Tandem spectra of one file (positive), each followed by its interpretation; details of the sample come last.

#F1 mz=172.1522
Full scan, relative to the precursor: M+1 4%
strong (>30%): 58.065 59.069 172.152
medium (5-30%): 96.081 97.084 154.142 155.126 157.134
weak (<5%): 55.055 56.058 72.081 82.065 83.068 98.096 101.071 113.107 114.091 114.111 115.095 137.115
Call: C9H19N2O+; most likely C9H18N2O as [M+H]+. No structure assigned. What was isolated is the M+1 isotope of that ion. Confidence 0.91. Observed at 774 s.

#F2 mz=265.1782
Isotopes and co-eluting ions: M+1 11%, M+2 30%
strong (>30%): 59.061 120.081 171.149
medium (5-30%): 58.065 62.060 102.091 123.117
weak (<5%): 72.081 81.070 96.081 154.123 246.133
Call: Small ions: 171.149 C9H19N2O+, 123.117 C9H15+, 102.091 C5H12NO+, 62.060 C2H8NO+, 59.061 C2H7N2+, 58.065 C3H8N+. Observed at 775 s.

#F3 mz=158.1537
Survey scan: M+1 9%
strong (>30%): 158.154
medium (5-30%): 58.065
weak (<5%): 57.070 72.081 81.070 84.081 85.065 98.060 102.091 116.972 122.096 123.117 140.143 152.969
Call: [M+H]+ of C9H19NO, probably 2,2,6,6-Tetramethyl-4-piperidinol, CC1(C)CC(O)CC(C)(C)N1. Confidence 0.76. Observed at 801 s.
Annotated peaks: 57.070 C4H9+; 58.065 C3H8N+; 85.065 C5H9O+ loss of C4H11N; 102.091 C5H12NO+ loss of C4H8; 123.117 C9H15+ loss of H2O + NH3; 158.154 C9H20NO+ (precursor)
Possible structures for C9H19NO [M+H]+ (probability): 2,2,6,6-Tetramethyl-4-piperidinol, CC1(C)CC(O)CC(C)(C)N1 0.76; none of these 0.24

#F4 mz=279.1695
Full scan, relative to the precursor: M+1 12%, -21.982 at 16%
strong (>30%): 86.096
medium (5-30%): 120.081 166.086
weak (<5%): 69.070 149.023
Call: [M+H]+ of C15H22N2O3; a weak lead is H-Leu-Phe-OH, CC(C)CC(N)C(=O)NC(Cc1ccccc1)C(=O)O or something close to it. Confidence 0.52. Observed at 787 s.
Annotated peaks: 86.096 C5H12N+; 120.081 C8H10N+; 166.086 C9H12NO2+
Possible structures for C15H22N2O3 [M+H]+ (probability): H-Leu-Phe-OH, CC(C)CC(N)C(=O)NC(Cc1ccccc1)C(=O)O 0.52; H-Ile-Phe, CCC(C)C(N)C(=O)NC(Cc1ccccc1)C(=O)O 0.06; none of these 0.42

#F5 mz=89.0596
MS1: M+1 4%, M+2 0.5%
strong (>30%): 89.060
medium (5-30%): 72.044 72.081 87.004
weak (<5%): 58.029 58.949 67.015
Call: Ion formula C4H9O2+; adduct and structure open. Another ion of the same compound would help confirm this. Observed at 782 s.

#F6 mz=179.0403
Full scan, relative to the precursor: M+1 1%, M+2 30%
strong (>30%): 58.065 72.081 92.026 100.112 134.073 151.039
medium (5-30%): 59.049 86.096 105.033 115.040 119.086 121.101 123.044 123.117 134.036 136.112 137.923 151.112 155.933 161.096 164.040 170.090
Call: No confident match or formula. Observed at 778 s.

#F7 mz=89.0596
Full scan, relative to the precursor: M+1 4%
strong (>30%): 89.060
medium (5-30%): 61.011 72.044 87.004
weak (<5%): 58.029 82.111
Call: Ion formula probably C4H9O2+. Observed at 789 s.

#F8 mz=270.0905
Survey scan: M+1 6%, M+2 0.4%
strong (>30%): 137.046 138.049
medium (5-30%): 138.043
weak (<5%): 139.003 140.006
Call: [M+H]+ of C10H12N4O5; best candidate, uncertain: Inosine, O=c1nc[nH]c2c1ncn2C1OC(CO)C(O)C1O. What was isolated is the M+1 isotope of that ion. Confidence 0.69. Observed at 795 s.

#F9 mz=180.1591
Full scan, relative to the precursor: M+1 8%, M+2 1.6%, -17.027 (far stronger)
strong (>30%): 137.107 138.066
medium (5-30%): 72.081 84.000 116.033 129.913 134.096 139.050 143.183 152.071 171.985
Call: Not annotated. Observed at 792 s.

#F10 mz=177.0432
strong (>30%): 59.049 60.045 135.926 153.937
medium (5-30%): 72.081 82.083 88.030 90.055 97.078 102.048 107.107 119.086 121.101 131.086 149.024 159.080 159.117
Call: Small ions: 90.055 C3H8NO2+, 72.081 C4H10N+, 60.045 C2H6NO+, 59.049 C3H7O+. Observed at 777 s.

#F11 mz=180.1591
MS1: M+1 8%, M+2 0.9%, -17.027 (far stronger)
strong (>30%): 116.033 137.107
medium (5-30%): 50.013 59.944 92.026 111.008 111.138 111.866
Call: No annotation. Observed at 799 s.

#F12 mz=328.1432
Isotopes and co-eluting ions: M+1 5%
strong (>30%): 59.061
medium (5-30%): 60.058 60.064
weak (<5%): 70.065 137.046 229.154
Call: Small ions: 59.061 C2H7N2+. Candidate ion formulas, none certain: C21H18N3O+ (61% of fragment height); C13H22N5O3S+ (83% of fragment height). The first would be C21H17N3O as [M+H]+. Observed at 799 s.

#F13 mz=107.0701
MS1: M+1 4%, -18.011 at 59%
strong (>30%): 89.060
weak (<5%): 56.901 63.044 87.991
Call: C4H11O3+; most likely C4H10O3 as [M+H]+. No structure assigned. Confidence 0.77. Observed at 801 s.
Annotated peaks: 63.044 C2H7O2+ loss of C2H4O; 89.060 C4H9O2+ loss of H2O
Possible structures for C4H10O3 [M+H]+ (probability): Diethylene glycol, OCCOCCO 0.41; 1,2,4-Butanetriol, OCCC(O)CO 0.18; 3-methoxypropane-1,2-diol, COCC(O)CO 0.12; none of these 0.29

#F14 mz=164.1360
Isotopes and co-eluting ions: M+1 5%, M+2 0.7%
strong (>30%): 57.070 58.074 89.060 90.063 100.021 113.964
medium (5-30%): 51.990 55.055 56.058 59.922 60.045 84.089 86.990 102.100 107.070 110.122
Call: No annotation. Observed at 779 s.

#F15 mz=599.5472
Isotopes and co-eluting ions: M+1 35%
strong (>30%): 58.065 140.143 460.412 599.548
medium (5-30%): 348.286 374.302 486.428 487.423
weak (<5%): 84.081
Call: Ion formula probably C35H67N8+. Confidence 0.70. Observed at 790 s.
Annotated peaks: 58.065 C3H8N+; 140.143 C9H18N+; 348.286 C18H34N7+; 374.302 C20H36N7+; 460.412 C26H50N7+; 486.428 C28H52N7+; 487.423 C27H51N8+; 599.548 C35H67N8+ (precursor)
Possible structures for C35H66N8 [M+H]+ (probability): CC(C)(C)CC(C)(C)Nc1nc2nc(n1)N(C1CC(C)(C)NC(C)(C)C1)CCCCCCN2C1CC(C)(C)NC(C)(C)C1 0.16; Cc1nc(NC2CCCCC2)nc(N(CCCCCCN(C)C2CC(C)(C)NC(C)(C)C2)C2CC(C)(C)NC(C)(C)C2)n1 0.10; none of these 0.74

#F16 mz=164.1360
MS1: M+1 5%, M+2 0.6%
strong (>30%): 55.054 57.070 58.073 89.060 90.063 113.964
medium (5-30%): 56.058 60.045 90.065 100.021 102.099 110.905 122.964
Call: No confident match or formula. Observed at 801 s.

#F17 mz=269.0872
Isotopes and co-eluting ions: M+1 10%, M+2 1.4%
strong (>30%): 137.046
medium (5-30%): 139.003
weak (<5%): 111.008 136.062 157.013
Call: [M+H]+ of C10H12N4O5, probably Inosine, O=c1nc[nH]c2c1ncn2C1OC(CO)C(O)C1O. Confidence 0.74. Observed at 791 s.
Annotated peaks: 137.046 C5H5N4O+ (piece *n1cnc2c(=O)nc[nH]c21)
Possible structures for C10H12N4O5 [M+H]+ (probability): Inosine, O=c1nc[nH]c2c1ncn2C1OC(CO)C(O)C1O 0.74; Allopurinol riboside, OCC1OC(n2ncc3c(O)ncnc32)C(O)C1O 0.08; none of these 0.18

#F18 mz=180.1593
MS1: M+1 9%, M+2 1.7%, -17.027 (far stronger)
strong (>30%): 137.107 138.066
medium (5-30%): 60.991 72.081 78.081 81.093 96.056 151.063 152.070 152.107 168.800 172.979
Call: No annotation. Observed at 784 s.

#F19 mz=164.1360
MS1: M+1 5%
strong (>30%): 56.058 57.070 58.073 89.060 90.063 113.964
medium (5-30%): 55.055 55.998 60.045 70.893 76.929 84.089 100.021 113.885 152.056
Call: Not annotated. Observed at 772 s.

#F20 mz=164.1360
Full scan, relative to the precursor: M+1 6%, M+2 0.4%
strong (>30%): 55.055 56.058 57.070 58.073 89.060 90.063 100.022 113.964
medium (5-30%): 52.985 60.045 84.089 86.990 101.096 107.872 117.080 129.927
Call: No annotation. Observed at 794 s.

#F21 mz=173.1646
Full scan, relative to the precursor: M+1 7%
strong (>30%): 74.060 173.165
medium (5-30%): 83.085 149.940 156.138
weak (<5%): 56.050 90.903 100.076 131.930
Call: [M+H]+ of C9H20N2O; best candidate, uncertain: 1-hydroxy-2,2,6,6-tetramethylpiperidin-4-amine, CC1(C)CC(N)CC(C)(C)N1O. Confidence 0.53. Observed at 801 s.
Annotated peaks: 74.060 C3H8NO+ loss of C6H13N; 83.085 C6H11+ loss of C3H10N2O; 100.076 C5H10NO+ loss of C4H11N; 156.138 C9H18NO+ loss of NH3; 173.165 C9H21N2O+ (precursor)
Possible structures for C9H20N2O [M+H]+ (probability): 1-hydroxy-2,2,6,6-tetramethylpiperidin-4-amine, CC1(C)CC(N)CC(C)(C)N1O 0.53; none of these 0.47

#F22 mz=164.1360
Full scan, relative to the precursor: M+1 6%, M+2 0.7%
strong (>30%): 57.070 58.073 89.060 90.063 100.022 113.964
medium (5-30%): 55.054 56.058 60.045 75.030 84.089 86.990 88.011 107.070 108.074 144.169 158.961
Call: Losses from the precursor: C4H8 to 108.074. Observed at 787 s.

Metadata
Species: Mus musculus
Instrument: Thermo Exactive Plus Orbitrap
Treatment: cystine starvation
Method: HILIC, positive mode
Material: bone marrow-derived macrophages
Time: 9 h
Genotype: wild type
Sample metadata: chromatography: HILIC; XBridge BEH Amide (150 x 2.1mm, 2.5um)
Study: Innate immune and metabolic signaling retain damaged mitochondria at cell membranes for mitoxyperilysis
